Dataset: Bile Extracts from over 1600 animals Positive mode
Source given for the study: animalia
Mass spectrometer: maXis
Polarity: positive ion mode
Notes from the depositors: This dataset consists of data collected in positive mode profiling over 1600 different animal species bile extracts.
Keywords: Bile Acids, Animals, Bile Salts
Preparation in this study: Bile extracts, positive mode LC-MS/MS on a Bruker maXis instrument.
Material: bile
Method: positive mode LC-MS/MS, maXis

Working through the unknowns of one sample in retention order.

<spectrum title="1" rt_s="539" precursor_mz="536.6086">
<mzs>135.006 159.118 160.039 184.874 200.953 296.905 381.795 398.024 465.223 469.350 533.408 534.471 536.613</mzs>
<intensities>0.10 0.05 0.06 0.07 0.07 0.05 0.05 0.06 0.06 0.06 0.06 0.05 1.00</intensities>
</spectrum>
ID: Ion formula probably C37H78N+. A better scan would help confirm this.

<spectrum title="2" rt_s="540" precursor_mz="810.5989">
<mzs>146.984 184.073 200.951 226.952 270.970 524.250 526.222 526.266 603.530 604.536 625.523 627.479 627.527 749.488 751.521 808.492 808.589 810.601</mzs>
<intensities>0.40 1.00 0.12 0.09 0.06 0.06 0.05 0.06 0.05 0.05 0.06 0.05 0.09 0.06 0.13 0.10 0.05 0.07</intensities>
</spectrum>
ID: Probably PC 38:4, C46H84NO8P, as [M+H]+.
Assigned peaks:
146.984 C4H4O4P+
184.073 C5H15NO4P+
603.530 C39H71O4+
604.536 C35H75NO4P+
751.521 C43H76O8P+ loss of C3H9N
810.601 C46H85NO8P+ (precursor)

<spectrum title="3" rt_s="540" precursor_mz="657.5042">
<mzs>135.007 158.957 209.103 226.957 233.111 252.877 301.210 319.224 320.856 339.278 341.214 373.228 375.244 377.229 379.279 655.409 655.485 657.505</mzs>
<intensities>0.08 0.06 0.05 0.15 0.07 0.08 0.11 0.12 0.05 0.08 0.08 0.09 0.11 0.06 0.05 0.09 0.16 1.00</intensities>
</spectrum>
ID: Ion formula probably C39H70NaO6+. A better scan would help confirm this.

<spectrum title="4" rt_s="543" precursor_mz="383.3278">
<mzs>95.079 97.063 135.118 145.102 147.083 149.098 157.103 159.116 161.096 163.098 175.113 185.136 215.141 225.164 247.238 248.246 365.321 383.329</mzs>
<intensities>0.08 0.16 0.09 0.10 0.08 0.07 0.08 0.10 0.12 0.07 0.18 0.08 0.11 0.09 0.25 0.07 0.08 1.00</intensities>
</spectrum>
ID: Composition C27H43O+; not identified further. A better scan would help confirm this.

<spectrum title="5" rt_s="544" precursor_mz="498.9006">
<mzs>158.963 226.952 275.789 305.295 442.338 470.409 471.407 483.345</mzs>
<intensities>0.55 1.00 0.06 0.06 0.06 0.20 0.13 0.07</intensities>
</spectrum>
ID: Reads as inorganic or metal-containing ion.

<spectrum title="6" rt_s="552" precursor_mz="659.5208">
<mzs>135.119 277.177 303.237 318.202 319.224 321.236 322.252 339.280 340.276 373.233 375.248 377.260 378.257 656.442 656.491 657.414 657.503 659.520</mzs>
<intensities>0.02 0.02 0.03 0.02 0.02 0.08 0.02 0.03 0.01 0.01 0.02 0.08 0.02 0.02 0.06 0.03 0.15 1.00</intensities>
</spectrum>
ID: Ion formula probably C39H72NaO6+.

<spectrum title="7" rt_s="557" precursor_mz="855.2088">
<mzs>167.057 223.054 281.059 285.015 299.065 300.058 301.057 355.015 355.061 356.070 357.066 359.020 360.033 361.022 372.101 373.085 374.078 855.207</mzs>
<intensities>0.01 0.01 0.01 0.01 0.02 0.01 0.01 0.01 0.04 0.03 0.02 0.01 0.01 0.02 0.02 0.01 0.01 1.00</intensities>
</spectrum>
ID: Ion formula probably C42H40NaO18+.
Assigned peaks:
299.065 C18H12NaO3+
300.058 C14H13NaO6+•
359.020 C11H12NaO12+
360.033 C13H12O12+•
855.207 C42H40NaO18+ (precursor)

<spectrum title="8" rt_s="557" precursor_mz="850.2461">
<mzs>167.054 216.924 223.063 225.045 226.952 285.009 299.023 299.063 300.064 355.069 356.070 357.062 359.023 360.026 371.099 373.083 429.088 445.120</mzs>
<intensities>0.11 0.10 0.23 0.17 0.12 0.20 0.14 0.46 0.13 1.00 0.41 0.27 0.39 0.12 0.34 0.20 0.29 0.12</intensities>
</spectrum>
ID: Reads as siloxane background ion.

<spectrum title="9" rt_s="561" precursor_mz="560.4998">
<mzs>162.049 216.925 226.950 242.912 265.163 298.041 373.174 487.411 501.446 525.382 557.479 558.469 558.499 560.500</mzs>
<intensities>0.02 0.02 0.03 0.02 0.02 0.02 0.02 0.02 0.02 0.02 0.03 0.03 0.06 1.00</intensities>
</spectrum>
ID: Ion formula probably C36H66NO3+. A better scan would help confirm this.

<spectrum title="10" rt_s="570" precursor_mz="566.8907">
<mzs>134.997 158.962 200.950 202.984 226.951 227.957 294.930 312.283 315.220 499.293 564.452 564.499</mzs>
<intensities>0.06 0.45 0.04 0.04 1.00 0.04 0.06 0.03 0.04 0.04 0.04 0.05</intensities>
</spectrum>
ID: Reads as inorganic or metal-containing ion.

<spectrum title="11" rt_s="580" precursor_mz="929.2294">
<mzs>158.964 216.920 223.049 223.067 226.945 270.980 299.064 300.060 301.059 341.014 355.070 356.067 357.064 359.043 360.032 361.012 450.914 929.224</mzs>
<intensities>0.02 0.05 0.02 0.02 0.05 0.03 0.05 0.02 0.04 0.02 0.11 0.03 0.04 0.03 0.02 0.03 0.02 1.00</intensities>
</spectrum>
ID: Reads as siloxane background ion. A better scan would help confirm this.

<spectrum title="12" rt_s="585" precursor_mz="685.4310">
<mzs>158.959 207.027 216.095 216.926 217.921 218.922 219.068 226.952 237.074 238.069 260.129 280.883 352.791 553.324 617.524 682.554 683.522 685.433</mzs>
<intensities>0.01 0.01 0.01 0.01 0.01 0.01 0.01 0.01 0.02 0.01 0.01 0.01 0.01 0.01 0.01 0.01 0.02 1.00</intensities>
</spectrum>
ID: Ion formula probably C42H63NaO4P+. This ion alone may not settle the call.

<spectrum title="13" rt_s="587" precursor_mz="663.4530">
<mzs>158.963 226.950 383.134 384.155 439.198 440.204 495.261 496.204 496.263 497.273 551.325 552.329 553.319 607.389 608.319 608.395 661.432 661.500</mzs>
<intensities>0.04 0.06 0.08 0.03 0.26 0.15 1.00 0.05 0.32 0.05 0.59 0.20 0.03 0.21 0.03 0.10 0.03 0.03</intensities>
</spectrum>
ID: [M+H]+ of C42H63O4P, probably Tris(2,4-di-tert-butylphenyl)phosphate, CC(C)(C)c1ccc(OP(=O)(Oc2ccc(C(C)(C)C)cc2C(C)(C)C)Oc2ccc(C(C)(C)C)cc2C(C)(C)C)c(C(C)(C)C)c1.
Assigned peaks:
495.261 C30H40O4P+ loss of C12H24
551.325 C34H48O4P+ loss of C8H16
607.389 C38H56O4P+ loss of C4H8
Ranked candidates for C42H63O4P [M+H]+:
Tris(2,4-di-tert-butylphenyl)phosphate, CC(C)(C)c1ccc(OP(=O)(Oc2ccc(C(C)(C)C)cc2C(C)(C)C)Oc2ccc(C(C)(C)C)cc2C(C)(C)C)c(C(C)(C)C)c1: 82%
not listed: 18%

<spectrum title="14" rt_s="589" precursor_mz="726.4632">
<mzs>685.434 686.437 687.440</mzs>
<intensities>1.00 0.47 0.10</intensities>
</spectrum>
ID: Formula candidates: C35H68NO14+ 0.09.

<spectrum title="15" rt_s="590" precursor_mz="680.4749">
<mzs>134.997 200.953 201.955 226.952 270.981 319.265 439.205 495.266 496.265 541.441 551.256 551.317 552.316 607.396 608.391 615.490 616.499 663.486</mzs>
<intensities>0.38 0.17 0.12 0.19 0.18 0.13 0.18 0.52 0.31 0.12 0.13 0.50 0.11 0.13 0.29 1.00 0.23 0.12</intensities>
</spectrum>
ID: Ion formula probably C42H67NO4P+. A better scan would help confirm this.

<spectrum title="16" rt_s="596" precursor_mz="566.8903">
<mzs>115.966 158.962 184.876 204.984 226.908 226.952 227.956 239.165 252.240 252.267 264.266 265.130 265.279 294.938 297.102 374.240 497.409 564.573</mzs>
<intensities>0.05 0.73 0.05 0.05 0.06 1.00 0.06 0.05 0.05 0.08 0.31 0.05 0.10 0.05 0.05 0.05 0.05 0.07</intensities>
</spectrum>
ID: Reads as inorganic or metal-containing ion. A better scan would help confirm this.

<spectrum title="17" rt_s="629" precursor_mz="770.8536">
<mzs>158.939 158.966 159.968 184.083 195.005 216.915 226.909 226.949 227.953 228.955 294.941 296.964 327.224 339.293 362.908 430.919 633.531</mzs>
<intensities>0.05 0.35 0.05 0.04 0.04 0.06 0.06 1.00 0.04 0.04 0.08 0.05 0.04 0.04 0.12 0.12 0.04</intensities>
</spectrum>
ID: Reads as salt cluster ion (C11H7O18F6Na10+).

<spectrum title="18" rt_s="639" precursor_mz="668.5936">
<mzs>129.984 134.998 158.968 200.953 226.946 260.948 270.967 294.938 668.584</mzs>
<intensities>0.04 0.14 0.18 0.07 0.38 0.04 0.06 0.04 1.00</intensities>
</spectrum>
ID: Reads as inorganic or metal-containing ion.

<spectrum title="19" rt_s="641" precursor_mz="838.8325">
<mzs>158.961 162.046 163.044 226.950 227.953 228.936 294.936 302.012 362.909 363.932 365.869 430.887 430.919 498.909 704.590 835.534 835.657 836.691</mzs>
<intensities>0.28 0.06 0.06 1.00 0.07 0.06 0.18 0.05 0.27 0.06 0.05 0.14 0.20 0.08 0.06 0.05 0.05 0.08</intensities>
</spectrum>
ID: Reads as salt cluster ion (C12H8O20F6Na11+). A better scan would help confirm this.

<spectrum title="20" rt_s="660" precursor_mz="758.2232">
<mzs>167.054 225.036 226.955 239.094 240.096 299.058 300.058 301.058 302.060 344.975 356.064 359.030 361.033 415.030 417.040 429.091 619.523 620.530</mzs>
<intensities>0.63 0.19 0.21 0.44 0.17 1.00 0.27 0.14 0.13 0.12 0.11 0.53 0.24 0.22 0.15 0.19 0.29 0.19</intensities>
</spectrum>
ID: Reads as siloxane background ion.

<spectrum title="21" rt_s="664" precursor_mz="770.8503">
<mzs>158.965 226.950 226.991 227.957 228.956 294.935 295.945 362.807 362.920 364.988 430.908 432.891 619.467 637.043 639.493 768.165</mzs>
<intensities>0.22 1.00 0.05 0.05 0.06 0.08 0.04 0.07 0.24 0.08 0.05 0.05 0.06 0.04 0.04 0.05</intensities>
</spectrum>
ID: Reads as salt cluster ion (C11H7O18F6Na10+). A better scan would help confirm this.

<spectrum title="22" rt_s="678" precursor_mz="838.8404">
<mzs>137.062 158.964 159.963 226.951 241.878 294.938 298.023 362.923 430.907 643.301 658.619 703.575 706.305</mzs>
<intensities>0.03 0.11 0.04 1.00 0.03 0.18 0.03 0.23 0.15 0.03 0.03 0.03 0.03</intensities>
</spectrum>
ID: Reads as salt cluster ion (C12H8O20F6Na11+).

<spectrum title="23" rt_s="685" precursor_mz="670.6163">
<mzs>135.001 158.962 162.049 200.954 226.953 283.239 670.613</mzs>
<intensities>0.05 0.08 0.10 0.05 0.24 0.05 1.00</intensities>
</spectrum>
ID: Reads as inorganic or metal-containing ion.

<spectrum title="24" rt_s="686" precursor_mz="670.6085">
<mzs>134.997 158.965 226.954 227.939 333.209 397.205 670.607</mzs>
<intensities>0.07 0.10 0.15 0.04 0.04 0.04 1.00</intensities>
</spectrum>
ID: Reads as inorganic or metal-containing ion. A better scan would help confirm this.

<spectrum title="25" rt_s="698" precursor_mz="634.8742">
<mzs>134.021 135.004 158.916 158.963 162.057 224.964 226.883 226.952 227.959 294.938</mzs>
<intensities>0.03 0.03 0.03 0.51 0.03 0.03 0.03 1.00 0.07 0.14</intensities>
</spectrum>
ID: Reads as inorganic or metal-containing ion.
